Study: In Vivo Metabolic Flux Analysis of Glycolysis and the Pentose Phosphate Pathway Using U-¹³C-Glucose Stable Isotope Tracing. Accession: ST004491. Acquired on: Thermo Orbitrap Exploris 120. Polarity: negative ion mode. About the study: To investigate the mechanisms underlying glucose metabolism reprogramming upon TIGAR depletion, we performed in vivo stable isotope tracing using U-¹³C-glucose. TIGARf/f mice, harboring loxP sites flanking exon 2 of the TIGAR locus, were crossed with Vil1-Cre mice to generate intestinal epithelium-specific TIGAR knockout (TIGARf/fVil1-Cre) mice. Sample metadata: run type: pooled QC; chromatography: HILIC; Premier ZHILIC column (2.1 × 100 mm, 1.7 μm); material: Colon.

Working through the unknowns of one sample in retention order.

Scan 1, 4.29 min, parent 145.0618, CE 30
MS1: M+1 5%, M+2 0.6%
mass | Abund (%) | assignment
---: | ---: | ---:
57.035 | 28.5 | C3H5O-
59.014 | 86.1 | C2H3O2-
61.988 | 54.3 | 
64.007 | 15.9 | C3N2-•
66.010 | 66.5 | 
75.009 | 17.1 | C2H3O3-
85.030 | 12.9 | C4H5O2-
87.009 | 22.8 | C3H3O3-
92.013 | 70.1 | 
99.009 | 28.3 | C4H3O3-
101.025 | 11.2 | C4H5O3-
119.024 | 100.0 | 
129.020 | 22.2 | 
129.056 | 24.2 | 
ID: The ion is C5H9N2O3-. (p = 0.99)

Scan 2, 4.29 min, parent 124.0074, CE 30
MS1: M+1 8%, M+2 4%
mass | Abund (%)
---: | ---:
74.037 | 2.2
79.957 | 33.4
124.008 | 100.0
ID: C2H6NO3S-; most likely C2H7NO3S as [M-H]-. No structure assigned. A better scan would help confirm this. (p = 0.91).
Structure candidates for C2H7NO3S [M-H]-, most likely first: Taurine, NCCS(=O)(=O)O: 27%; none of these: 73%

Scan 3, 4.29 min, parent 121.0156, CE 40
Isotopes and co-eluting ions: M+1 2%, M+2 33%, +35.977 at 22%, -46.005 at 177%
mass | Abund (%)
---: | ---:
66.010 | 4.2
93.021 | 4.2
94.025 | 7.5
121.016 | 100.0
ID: Best ion formula, uncertain: C4HN4O-. A better scan would help confirm this. (p = 0.75)

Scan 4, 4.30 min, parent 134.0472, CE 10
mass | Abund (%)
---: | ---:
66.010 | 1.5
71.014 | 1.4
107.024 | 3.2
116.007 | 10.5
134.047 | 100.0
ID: The ion is C5H4N5-. The spectrum may be mixed.

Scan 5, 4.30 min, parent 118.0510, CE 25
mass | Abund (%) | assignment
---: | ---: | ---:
54.079 | 6.3 | 
66.010 | 14.6 | 
72.009 | 7.3 | C2H2NO2-
74.025 | 100.0 | C2H4NO2-
90.010 | 41.7 | 
118.051 | 37.0 | C4H8NO3- (precursor)
ID: [M-H]- of C4H9NO3; a weak lead is threonine, CC(O)C(N)C(=O)O or something close to it. Class: Carboxylic acids and derivatives. (p = 0.67) The spectrum may be mixed.
Structure candidates for C4H9NO3 [M-H]-, most likely first: threonine, CC(O)C(N)C(=O)O: 40%; 1-amino-1,3-dihydroxybutan-2-one, CC(O)C(=O)C(N)O: 5%; none of these: 55%

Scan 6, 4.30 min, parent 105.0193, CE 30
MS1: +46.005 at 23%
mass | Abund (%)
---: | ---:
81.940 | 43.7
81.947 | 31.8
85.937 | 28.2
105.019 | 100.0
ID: Best ion formula, uncertain: C3H5O4-. Some main peaks are unassigned, so the spectrum may be mixed.

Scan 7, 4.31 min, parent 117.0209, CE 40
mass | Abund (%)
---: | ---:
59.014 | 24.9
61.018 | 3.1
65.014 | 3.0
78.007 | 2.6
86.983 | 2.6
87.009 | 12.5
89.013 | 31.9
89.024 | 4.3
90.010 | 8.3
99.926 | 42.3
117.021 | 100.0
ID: Likely inorganic or metal-containing ion. A better scan would help confirm this. (p = 0.78) The spectrum may be mixed.

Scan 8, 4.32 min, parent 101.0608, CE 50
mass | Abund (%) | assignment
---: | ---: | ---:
55.019 | 100.0 | C3H3O-
59.014 | 25.6 | C2H3O2-
73.030 | 88.5 | C3H5O2-
75.977 | 14.0 | 
101.061 | 66.3 | C5H9O2- (precursor)
ID: Tentatively Ethyl propionate, CCOC(=O)CC (C5H10O2, [M-H]-). (p = 0.63) The spectrum may be mixed.
Structure candidates for C5H10O2 [M-H]-, most likely first: Ethyl propionate, CCOC(=O)CC: 63%; 2-methylbutanoate, CCC(C)C(=O)O: 4%; none of these: 33%

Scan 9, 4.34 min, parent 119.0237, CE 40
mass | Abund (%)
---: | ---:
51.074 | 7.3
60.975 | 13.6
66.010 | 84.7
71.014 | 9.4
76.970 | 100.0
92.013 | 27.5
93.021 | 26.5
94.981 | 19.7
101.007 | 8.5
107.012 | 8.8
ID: Small ions: 71.014 C3H3O2-. The spectrum may be mixed.

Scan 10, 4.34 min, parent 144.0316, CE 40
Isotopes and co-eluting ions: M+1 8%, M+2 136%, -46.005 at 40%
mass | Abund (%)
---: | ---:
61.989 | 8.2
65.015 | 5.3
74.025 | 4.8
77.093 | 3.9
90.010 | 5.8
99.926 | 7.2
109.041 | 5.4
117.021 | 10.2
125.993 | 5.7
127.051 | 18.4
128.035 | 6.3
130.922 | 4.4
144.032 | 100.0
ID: The ion is C6H2N5-. A better scan would help confirm this.

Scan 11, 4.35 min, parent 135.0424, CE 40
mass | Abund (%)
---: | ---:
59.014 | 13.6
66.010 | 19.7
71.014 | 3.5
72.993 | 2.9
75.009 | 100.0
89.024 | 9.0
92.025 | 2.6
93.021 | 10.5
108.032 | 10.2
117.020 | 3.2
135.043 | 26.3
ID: C4H3N6-; most likely C4H4N6 as [M-H]-. No structure assigned. The spectrum may be mixed.

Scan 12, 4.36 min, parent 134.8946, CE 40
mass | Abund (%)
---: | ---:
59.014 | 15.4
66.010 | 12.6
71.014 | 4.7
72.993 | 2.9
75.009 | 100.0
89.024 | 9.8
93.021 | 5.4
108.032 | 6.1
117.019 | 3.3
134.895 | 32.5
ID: Not annotated. The spectrum may be mixed.

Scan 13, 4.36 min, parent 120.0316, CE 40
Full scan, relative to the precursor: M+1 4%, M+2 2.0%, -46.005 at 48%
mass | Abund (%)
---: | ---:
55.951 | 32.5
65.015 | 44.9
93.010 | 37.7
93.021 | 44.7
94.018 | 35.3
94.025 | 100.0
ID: The ion is C4H2N5-. Some main peaks are unassigned, so the spectrum may be mixed.

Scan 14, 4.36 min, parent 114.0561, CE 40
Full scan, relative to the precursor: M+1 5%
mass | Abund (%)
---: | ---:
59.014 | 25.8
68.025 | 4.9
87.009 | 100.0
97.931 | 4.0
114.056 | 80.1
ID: C5H8NO2-; most likely C5H9NO2 as [M-H]-. No structure assigned.

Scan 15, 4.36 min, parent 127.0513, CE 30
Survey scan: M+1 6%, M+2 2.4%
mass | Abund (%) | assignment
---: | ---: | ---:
55.019 | 8.2 | C3H3O-
57.035 | 100.0 | C3H5O-
67.019 | 50.6 | C4H3O-
72.993 | 9.7 | 
73.030 | 9.9 | C3H5O2-
85.029 | 38.2 | C4H5O2-
87.008 | 7.4 | 
99.008 | 7.0 | 
ID: C5H7N2O2-; most likely C5H8N2O2 as [M-H]-. No structure assigned. (p = 0.89)

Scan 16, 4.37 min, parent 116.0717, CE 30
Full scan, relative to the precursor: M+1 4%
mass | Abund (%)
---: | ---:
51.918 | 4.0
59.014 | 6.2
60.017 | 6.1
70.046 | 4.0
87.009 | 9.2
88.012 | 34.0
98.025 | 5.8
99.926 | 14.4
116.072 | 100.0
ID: Best ion formula, uncertain: C5H10NO2-.

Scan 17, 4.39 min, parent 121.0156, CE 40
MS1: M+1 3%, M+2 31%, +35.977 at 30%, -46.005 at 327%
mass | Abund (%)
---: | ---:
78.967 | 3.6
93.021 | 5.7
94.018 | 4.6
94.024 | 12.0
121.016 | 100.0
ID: Best ion formula, uncertain: C4HN4O-. A better scan would help confirm this.

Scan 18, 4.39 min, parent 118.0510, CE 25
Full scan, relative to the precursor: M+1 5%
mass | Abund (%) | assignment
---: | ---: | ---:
72.009 | 6.8 | C2H2NO2-
74.025 | 100.0 | C2H4NO2- glycinate
90.010 | 2.5 | 
118.051 | 51.0 | C4H8NO3- (precursor)
ID: [M-H]- of C4H9NO3, probably threonine, CC(O)C(N)C(=O)O. Class: Carboxylic acids and derivatives. (p = 0.80).
Structure candidates for C4H9NO3 [M-H]-, most likely first: threonine, CC(O)C(N)C(=O)O: 80%; 1-amino-1,3-dihydroxybutan-2-one, CC(O)C(=O)C(N)O: 4%; none of these: 16%

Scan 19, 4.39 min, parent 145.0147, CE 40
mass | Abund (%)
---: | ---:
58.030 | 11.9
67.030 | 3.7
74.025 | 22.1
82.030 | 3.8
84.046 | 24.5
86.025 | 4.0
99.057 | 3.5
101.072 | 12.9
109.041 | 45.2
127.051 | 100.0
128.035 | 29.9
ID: The ion is C5H5O5-. Some main peaks are unassigned, so the spectrum may be mixed. The spectrum may be mixed.

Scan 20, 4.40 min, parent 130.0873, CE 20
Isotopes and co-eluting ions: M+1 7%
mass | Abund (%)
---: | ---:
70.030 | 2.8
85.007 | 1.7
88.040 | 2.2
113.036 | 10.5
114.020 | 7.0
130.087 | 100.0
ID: The ion is C6H12NO2-.

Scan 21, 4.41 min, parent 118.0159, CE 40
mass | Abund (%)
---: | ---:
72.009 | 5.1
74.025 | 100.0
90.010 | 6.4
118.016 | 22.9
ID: Small ions: 74.025 C2H4NO2-, 72.009 C2H2NO2-. The spectrum may be mixed.

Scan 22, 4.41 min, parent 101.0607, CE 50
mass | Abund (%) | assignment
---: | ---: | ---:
55.019 | 100.0 | C3H3O-
73.030 | 34.3 | C3H5O2-
83.014 | 16.7 | 
90.124 | 15.9 | 
101.061 | 84.3 | C5H9O2- (precursor)
ID: C5H9O2-; most likely C5H10O2 as [M-H]-. No structure assigned. (p = 0.85) The spectrum may be mixed.
Structure candidates for C5H10O2 [M-H]-, most likely first: Ethyl propionate, CCOC(=O)CC: 30%; 2-methylbutanoate, CCC(C)C(=O)O: 18%; 2-ethoxyprop-1-en-1-ol, CCOC(C)=CO: 5%; none of these: 47%

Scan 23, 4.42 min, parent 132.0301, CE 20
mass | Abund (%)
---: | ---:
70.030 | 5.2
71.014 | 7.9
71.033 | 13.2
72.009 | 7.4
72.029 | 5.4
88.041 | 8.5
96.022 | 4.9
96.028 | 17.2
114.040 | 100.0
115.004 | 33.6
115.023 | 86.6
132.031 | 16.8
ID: The ion is C4H6NO4-. Some main peaks are unassigned, so the spectrum may be mixed. The spectrum may be mixed.

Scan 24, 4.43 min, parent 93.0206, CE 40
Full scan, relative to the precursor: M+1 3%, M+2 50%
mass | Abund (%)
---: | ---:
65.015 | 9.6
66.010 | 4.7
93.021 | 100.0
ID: C3HN4-; most likely C3H2N4 as [M-H]-. No structure assigned.

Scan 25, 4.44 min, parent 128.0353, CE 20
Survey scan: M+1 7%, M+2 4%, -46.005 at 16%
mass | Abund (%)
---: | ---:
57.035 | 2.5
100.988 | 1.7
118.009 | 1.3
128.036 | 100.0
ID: The ion is C5H6NO3-.

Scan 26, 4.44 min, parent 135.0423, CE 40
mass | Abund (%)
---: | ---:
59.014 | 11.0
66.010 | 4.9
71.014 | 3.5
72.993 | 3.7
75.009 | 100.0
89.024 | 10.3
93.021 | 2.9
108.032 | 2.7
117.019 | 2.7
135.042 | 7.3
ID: C4H3N6-; most likely C4H4N6 as [M-H]-. No structure assigned. Some main peaks are unassigned, so the spectrum may be mixed. The spectrum may be mixed.

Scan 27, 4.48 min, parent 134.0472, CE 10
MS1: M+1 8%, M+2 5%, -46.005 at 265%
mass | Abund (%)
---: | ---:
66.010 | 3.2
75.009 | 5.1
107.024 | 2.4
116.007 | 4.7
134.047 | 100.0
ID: The ion is C5H4N5-.

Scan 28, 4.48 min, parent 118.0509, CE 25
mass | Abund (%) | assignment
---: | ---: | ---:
66.010 | 4.3 | 
72.009 | 6.3 | C2H2NO2-
74.025 | 100.0 | C2H4NO2- glycinate
90.010 | 17.1 | 
100.926 | 7.3 | 
118.051 | 49.3 | C4H8NO3- (precursor)
ID: [M-H]- of C4H9NO3, probably threonine, CC(O)C(N)C(=O)O. Class: Carboxylic acids and derivatives. (p = 0.78) The spectrum may be mixed.
Structure candidates for C4H9NO3 [M-H]-, most likely first: threonine, CC(O)C(N)C(=O)O: 78%; 1-amino-1,3-dihydroxybutan-2-one, CC(O)C(=O)C(N)O: 4%; none of these: 18%

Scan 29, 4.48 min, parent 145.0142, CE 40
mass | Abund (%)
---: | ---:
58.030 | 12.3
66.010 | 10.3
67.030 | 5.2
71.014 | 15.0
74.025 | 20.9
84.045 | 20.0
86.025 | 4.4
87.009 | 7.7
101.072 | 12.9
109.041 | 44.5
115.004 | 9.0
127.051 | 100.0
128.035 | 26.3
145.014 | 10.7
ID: The ion is C5H5O5-. Some main peaks are unassigned, so the spectrum may be mixed. The spectrum may be mixed.
